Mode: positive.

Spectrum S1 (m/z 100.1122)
41.039 (217, C3H5+ (C3H9N lost)), 44.050 (860, C2H6N+ (C4H8 lost)), 55.054 (926, C4H7+ (C2H7N lost)), 56.050 (111, C3H6N+ (C3H8 lost)), 58.029 (999), 58.065 (125, C3H8N+ (C3H6 lost)), 69.033 (142), 70.064 (313, C4H8N+ (C2H6 lost)), 71.929 (275), 72.081 (312, C4H10N+ (C2H4 lost)), 72.936 (372), 82.064 (200), 83.088 (221), 100.112 (238, C6H14N+ precursor)
Interpretation: C6H14N+; most likely C6H13N as [M+H]+. No structure assigned. Confidence 0.95.
Possible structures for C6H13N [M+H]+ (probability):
- CC1CCCCN1 13%
- Cyclohexylamine, NC1CCCCC1 6%
- 2,5-dimethylpyrrolidine, CC1CCC(C)N1 3%
- none of these 78%

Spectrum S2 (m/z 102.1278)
44.050 (121, C2H6N+ (C4H10 lost)), 46.066 (525, C2H8N+ (C4H8 lost)), 55.054 (38), 56.050 (19), 56.935 (21), 58.065 (999, C3H8N+ (C3H8 lost)), 60.044 (14), 60.950 (31), 72.045 (42), 72.080 (167, C4H10N+ (C2H6 lost)), 74.096 (474, C4H12N+ (C2H4 lost)), 74.936 (44), 87.067 (24), 102.128 (562, C6H16N+ precursor)
Interpretation: Likely Triethylamine, CCN(CC)CC (C6H15N, [M+H]+). Confidence 0.79.
Possible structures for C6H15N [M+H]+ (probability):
- Triethylamine, CCN(CC)CC 79%
- none of these 21%

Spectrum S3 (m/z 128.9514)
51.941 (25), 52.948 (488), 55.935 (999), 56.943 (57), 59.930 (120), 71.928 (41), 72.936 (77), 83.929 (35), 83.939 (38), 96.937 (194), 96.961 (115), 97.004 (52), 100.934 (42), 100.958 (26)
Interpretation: Reads as inorganic or metal-containing ion. Confidence 0.80.

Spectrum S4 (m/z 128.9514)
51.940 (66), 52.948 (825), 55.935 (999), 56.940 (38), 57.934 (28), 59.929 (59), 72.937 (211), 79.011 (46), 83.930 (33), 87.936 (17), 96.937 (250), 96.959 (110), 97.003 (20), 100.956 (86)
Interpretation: Reads as inorganic or metal-containing ion. Confidence 0.80.

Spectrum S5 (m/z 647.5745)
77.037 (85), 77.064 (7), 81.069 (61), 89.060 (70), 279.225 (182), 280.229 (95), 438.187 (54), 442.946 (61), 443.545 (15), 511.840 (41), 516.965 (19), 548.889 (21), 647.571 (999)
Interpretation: Low-mass fragments fit 89.060 C4H9O2+, 81.069 C6H9+. Commonly read as 89.060 (polyethylene glycol unit), though other structures fit. Formula: undetermined. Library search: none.

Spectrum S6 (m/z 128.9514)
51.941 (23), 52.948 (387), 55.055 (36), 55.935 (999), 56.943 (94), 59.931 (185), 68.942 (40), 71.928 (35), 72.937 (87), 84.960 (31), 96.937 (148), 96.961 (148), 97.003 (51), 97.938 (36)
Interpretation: Reads as inorganic or metal-containing ion. Confidence 0.80.

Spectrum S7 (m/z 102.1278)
41.039 (61, C3H5+ (C3H11N lost)), 44.049 (66, C2H6N+ (C4H10 lost)), 46.028 (82), 46.065 (348, C2H8N+ (C4H8 lost)), 55.932 (13), 57.070 (27), 58.065 (999, C3H8N+ (C3H8 lost)), 71.061 (15), 72.081 (161, C4H10N+ (C2H6 lost)), 73.937 (26), 74.096 (674, C4H12N+ (C2H4 lost)), 83.928 (16), 84.938 (12), 102.127 (654, C6H16N+ precursor)
Interpretation: Likely Triethylamine, CCN(CC)CC (C6H15N, [M+H]+). Confidence 0.80.
Possible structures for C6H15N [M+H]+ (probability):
- Triethylamine, CCN(CC)CC 80%
- none of these 20%

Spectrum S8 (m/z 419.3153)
57.069 (476, C4H9+), 71.086 (999, C5H11+), 85.101 (302, C6H13+), 149.023 (392, C8H5O3+), 167.035 (34), 237.933 (27), 238.080 (40), 292.814 (39), 293.807 (53), 302.865 (37), 324.802 (48), 355.074 (91), 357.794 (56), 419.321 (30)
Interpretation: Ion formula probably C26H43O4+. The call may need more than this one scan. Confidence 0.76.

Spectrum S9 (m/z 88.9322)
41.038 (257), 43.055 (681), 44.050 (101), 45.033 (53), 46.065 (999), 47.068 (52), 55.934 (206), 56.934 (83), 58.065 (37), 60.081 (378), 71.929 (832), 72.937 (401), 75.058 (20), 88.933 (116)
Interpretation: Likely iron adduct ion: FeHO2+. Confidence 0.97.

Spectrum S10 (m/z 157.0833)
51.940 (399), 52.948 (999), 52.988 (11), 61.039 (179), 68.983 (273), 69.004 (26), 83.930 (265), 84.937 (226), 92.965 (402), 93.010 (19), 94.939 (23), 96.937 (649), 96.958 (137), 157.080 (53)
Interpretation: Reads as inorganic or metal-containing ion. Confidence 0.80.

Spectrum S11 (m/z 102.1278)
44.049 (196, C2H6N+ (C4H10 lost)), 46.065 (324, C2H8N+ (C4H8 lost)), 51.939 (11), 55.957 (52), 57.070 (64, C4H9+ (C2H7N lost)), 58.065 (999, C3H8N+ (C3H8 lost)), 59.072 (46), 72.081 (242, C4H10N+ (C2H6 lost)), 72.936 (14), 73.089 (46), 73.953 (14), 74.096 (595, C4H12N+ (C2H4 lost)), 102.127 (789, C6H16N+ precursor)
Interpretation: Likely Triethylamine, CCN(CC)CC (C6H15N, [M+H]+). Confidence 0.80.
Possible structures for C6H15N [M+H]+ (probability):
- Triethylamine, CCN(CC)CC 80%
- none of these 20%

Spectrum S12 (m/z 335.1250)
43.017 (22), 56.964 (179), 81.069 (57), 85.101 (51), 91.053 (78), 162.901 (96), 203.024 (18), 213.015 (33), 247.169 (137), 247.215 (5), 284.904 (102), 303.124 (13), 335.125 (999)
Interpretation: Low-mass fragments fit 85.101 C6H13+, 43.017 C2H3O+. Formula: undetermined. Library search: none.

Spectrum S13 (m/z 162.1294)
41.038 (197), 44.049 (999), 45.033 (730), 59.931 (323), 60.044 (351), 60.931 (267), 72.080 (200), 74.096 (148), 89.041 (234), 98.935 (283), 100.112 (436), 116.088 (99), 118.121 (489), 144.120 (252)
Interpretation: Mass differences fit H2O to 144.120. Low-mass fragments fit 44.049 C2H6N+. Formula: undetermined. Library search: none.

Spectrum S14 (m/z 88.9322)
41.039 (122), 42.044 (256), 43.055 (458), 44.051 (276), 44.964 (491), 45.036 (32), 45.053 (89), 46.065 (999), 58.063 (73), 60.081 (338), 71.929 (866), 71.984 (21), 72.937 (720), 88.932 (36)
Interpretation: Likely iron adduct ion: FeHO2+. Confidence 0.97.

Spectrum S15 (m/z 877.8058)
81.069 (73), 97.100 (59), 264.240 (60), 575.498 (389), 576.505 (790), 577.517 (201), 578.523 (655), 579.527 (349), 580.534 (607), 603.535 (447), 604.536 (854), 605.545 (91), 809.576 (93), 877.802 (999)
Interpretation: Low-mass fragments fit 97.100 C7H13+, 81.069 C6H9+. Formula: undetermined. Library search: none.

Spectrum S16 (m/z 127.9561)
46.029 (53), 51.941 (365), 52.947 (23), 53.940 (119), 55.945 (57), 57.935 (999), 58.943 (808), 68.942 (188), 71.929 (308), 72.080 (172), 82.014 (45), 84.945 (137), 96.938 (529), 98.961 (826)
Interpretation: Reads as inorganic or metal-containing ion. Confidence 0.80.

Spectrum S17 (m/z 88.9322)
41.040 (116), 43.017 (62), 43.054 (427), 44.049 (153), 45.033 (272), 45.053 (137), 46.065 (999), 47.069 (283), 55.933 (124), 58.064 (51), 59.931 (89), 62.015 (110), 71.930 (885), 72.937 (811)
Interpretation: Likely iron adduct ion: FeHO2+. Confidence 0.97.

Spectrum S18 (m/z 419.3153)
43.054 (32), 57.070 (480, C4H9+), 71.086 (999, C5H11+), 85.101 (473, C6H13+), 90.974 (63), 149.022 (544), 160.972 (43), 167.028 (40), 199.051 (47), 220.933 (26), 263.842 (35), 283.795 (27), 308.813 (90), 371.055 (37)
Interpretation: Ion formula probably C26H43O4+. The call may need more than this one scan. Confidence 0.75.

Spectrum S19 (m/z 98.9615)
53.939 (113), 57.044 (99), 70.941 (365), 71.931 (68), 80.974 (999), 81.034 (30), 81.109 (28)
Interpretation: Reads as inorganic or metal-containing ion. Confidence 0.80.

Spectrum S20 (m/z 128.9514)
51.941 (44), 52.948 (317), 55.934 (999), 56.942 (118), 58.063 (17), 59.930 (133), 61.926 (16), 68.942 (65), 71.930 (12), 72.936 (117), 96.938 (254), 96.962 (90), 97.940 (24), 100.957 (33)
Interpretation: Reads as inorganic or metal-containing ion. Confidence 0.80.

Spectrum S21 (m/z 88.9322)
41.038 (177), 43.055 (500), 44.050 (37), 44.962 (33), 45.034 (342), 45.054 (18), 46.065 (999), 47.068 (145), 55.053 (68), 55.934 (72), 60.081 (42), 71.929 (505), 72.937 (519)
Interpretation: Likely iron adduct ion: FeHO2+. Confidence 0.97.

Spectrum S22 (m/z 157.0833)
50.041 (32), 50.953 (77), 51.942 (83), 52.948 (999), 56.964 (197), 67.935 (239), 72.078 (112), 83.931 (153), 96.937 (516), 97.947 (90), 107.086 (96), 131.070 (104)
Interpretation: Reads as inorganic or metal-containing ion. Confidence 0.80.

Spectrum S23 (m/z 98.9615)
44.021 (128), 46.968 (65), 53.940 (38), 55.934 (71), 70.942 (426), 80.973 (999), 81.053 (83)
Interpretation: Reads as inorganic or metal-containing ion. Confidence 0.80.

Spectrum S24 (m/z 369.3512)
57.070 (172, C4H9+), 81.069 (201, C6H9+), 83.085 (205, C6H11+), 95.086 (320, C7H11+), 109.102 (522), 121.101 (272, C9H13+), 133.100 (195), 135.116 (628, C10H15+), 137.131 (195, C10H17+), 147.116 (557, C11H15+), 149.132 (283, C11H17+), 161.131 (703, C12H17+), 175.146 (173), 369.349 (999, C27H45+ precursor)
Interpretation: Tentatively 5-beta-cholestan-3-beta,6-beta-diol, CC(C)CCCC(C)C1CCC2C3CC(O)C4CC(O)CCC4(C)C3CCC12C or a related isomer (C27H48O2, [M+H-2H2O]+). Confidence 0.66.
Possible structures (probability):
- Cholesterol, CC(C)CCCC(C)C1CCC2C3CC=C4CC(O)CCC4(C)C3CCC12C as [M+H-H2O]+ 30%
- 5-beta-cholestan-3-beta,6-beta-diol, CC(C)CCCC(C)C1CCC2C3CC(O)C4CC(O)CCC4(C)C3CCC12C as [M+H-2H2O]+ 5%
- none of these 65%

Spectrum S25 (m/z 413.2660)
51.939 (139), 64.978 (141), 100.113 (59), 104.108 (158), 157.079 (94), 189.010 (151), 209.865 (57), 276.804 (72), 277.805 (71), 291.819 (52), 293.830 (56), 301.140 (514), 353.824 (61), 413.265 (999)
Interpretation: Tentatively Dioctyl Phthalate, CCCCCCCCOC(=O)c1ccccc1C(=O)OCCCCCCCC or a related isomer (C24H38O4, [M+Na]+).

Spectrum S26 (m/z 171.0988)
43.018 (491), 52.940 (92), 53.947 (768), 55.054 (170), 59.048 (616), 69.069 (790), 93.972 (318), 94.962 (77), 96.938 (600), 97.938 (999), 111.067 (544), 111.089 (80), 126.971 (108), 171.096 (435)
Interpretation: Low-mass fragments fit 59.048 C3H7O+. Formula: undetermined. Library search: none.

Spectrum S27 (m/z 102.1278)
41.040 (117), 44.050 (270, C2H6N+ (C4H10 lost)), 46.030 (79), 46.065 (597, C2H8N+ (C4H8 lost)), 57.070 (192, C4H9+ (C2H7N lost)), 58.065 (999, C3H8N+ (C3H8 lost)), 71.953 (36), 72.080 (102, C4H10N+ (C2H6 lost)), 72.937 (37), 73.928 (38), 74.097 (715, C4H12N+ (C2H4 lost)), 84.079 (36), 87.066 (44), 102.128 (844, C6H16N+ precursor)
Interpretation: Likely Triethylamine, CCN(CC)CC (C6H15N, [M+H]+). Confidence 0.80.
Possible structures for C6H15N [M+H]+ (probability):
- Triethylamine, CCN(CC)CC 80%
- none of these 20%

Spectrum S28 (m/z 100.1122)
41.039 (392, C3H5+ (C3H9N lost)), 44.050 (999, C2H6N+ (C4H8 lost)), 45.033 (114), 55.054 (373, C4H7+ (C2H7N lost)), 55.933 (93), 58.029 (699), 58.063 (76), 69.034 (122), 71.928 (118), 72.081 (382, C4H10N+ (C2H4 lost)), 72.936 (133), 82.066 (102), 98.058 (87), 100.111 (613, C6H14N+ precursor)
Interpretation: Ion formula probably C6H14N+. The call may need more than this one scan. Confidence 0.84.
Possible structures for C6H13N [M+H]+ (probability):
- CC1CCCCN1 9%
- Cyclohexylamine, NC1CCCCC1 5%
- none of these 86%

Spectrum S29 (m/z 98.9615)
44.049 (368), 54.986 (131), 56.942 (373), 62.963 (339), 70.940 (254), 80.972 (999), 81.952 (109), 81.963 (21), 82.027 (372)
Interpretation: Reads as inorganic or metal-containing ion. Confidence 0.80.

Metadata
Organism: Homo sapiens
Mass spectrometer: 6545 Q-TOF LC/MS
Dataset: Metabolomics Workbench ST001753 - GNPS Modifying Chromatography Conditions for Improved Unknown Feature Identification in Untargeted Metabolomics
Keywords: GNPS
